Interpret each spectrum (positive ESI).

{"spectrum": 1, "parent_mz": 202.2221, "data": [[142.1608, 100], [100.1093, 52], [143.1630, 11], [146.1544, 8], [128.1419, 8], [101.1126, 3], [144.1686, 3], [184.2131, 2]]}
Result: Unassigned. Elutes at 719 s.

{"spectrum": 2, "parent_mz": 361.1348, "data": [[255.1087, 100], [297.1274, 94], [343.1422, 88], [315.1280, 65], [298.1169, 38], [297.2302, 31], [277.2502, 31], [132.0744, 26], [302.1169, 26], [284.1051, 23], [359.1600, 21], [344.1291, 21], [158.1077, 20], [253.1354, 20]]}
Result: Best ion formula, uncertain: C18H21N2O6+. This scan alone may not settle the call. Elutes at 723 s.

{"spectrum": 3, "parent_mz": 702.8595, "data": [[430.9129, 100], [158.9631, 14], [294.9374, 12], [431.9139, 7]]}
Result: Probably not a sample metabolite as such: salt cluster ion, C10H10O20Na11+. (p = 0.60). Elutes at 885 s.

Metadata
Sample origin: Homo sapiens
Acquired on: micrOTOF-Q II
Study design: Metabolomics and lipidomics of cells infected with SARS-CoV-2 to find biomarkers of the inflammatory condition.
This injection: method: HPLC-MS, micrOTOF-Q II
Study: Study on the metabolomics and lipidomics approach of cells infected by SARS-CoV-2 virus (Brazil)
Keywords: mass spectrometry, metabolomics, lipidomics, SARS-CoV-2
